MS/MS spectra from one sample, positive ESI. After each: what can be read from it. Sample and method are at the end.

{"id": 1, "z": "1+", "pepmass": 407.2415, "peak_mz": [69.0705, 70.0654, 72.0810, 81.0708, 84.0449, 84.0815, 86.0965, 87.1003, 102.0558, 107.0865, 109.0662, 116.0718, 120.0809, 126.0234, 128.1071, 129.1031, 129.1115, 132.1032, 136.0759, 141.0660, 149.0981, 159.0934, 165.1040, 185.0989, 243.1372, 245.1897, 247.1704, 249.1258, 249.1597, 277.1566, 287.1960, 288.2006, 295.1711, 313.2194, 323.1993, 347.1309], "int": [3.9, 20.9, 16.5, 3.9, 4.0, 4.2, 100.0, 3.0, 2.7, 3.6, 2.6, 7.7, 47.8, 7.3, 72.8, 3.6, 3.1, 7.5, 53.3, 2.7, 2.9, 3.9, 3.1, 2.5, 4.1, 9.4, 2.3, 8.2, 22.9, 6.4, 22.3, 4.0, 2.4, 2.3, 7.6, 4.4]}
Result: Small ions: 120.0809 C8H10N+, 86.0965 C5H12N+, 72.0810 C4H10N+, 70.0654 C4H8N+. Commonly read as 120.0809 (phenylalanine immonium), 86.0965 (leucine or isoleucine immonium), 70.0654 (proline immonium), though other structures fit. Eluted at 158 s.

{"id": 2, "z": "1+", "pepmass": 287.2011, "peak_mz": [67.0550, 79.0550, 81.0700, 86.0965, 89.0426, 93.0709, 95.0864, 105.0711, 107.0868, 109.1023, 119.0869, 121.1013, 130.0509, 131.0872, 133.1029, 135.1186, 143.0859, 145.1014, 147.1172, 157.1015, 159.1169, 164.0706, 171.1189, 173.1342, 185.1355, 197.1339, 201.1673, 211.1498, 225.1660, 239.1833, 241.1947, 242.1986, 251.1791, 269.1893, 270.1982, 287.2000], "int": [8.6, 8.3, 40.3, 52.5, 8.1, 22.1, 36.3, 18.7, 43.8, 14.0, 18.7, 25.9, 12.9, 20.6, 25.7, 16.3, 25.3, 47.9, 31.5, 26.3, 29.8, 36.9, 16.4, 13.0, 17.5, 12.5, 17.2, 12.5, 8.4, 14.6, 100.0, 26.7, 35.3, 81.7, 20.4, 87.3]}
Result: Precursor loses 2 H2O to 251.1791, CH2O2 to 241.1947. Small ions: 147.1172 C11H15+, 145.1014 C11H13+, 95.0864 C7H11+, 86.0965 C5H12N+, 81.0700 C6H9+. Commonly read as 86.0965 (leucine or isoleucine immonium), though other structures fit. Eluted at 160 s.

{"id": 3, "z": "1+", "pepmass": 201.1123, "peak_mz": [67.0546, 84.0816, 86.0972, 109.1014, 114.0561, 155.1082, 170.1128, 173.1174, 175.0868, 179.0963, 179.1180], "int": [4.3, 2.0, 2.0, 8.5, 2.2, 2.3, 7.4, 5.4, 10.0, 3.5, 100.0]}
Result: Assigned ions: 173.1174 C9H17O3+, 109.1014 C8H13+, 67.0546 C5H7+. Tentative composition C10H17O4+. Some main peaks are unassigned, so the spectrum may be mixed. Eluted at 157 s.

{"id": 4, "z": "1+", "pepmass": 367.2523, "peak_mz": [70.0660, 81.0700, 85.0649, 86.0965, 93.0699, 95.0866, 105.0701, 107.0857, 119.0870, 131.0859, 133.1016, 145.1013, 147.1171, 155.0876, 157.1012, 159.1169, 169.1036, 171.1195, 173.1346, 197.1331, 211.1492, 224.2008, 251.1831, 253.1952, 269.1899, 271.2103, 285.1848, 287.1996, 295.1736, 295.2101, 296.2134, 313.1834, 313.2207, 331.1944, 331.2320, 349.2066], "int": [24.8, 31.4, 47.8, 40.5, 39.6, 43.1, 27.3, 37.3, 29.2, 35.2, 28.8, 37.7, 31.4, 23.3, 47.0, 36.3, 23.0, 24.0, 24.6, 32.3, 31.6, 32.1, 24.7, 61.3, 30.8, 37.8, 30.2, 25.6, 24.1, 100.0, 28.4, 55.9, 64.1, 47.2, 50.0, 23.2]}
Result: Precursor loses 2 H2O to 331.2320, 3 H2O to 313.2207. Small ions: 157.1012 C12H13+, 145.1013 C11H13+, 95.0866 C7H11+, 93.0699 C7H9+, 86.0965 C5H12N+. Commonly read as 86.0965 (leucine or isoleucine immonium), though other structures fit. Eluted at 159 s.

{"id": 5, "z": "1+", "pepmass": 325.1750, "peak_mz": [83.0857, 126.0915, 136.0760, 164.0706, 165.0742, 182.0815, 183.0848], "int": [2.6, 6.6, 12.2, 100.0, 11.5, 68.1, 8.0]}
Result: Tentative composition C16H25N2O5+. This spectrum alone may not be enough to confirm it. Estimated probability 0.67. Eluted at 160 s.

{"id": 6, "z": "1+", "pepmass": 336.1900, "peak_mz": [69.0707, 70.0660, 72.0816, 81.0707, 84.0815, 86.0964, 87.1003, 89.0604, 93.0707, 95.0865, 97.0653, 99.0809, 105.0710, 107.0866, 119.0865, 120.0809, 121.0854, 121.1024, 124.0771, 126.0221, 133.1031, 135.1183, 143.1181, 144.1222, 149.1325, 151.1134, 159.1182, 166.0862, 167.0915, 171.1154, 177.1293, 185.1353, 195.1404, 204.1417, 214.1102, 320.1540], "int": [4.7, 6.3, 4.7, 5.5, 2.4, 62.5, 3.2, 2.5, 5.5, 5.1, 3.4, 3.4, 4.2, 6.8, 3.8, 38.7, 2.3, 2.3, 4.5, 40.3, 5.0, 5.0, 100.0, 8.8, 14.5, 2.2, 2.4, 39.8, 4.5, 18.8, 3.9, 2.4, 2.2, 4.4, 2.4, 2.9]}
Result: Tentatively Gly-Leu-Phe, CC(C)CC(NC(=O)CN)C(=O)NC(Cc1ccccc1)C(=O)O or a related isomer (C17H25N3O4, [M+H]+). Estimated probability 0.51. Eluted at 157 s.
Ranked candidates for C17H25N3O4 [M+H]+: Gly-Leu-Phe, CC(C)CC(NC(=O)CN)C(=O)NC(Cc1ccccc1)C(=O)O, p=12% | Gly-Ile-Phe, CCC(C)C(NC(=O)CN)C(=O)NC(Cc1ccccc1)C(=O)O, p=4% | none of these, p=84%

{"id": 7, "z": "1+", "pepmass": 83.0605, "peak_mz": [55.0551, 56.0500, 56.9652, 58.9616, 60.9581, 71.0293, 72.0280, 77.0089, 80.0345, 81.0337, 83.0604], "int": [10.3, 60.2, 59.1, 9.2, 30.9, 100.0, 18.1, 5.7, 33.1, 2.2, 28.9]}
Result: Precursor loses HCN to 56.0500. Ion formula C4H7N2+; adduct and structure open. This scan alone may not settle the call. Some main peaks are unassigned, so the spectrum may be mixed. Eluted at 159 s.

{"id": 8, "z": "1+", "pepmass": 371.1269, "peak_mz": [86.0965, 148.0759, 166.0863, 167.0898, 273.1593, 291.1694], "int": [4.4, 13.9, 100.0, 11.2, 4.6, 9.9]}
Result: Candidate ion formulas, none certain: C16H23N2O6S+ (score 0.25, explains 82%). Eluted at 158 s.

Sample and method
Organism or sample type: Mus musculus
Acquired on: Q-Exactive
Preparation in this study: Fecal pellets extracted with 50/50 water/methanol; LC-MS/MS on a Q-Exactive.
Sample metadata: latitude and longitude as deposited: 32.84 N, 117.26 W; medium: high-fat diet; setting: On counter; treatment: room air control; material: feces; genotype: LDLR knockout; dose: 8 weeks; time: collection 2; extract: 50/50 water/methanol; cage: 3
Dataset: Mouse Fecal Metabolites
Keywords: Mouse, Fecal, Feces
Accession: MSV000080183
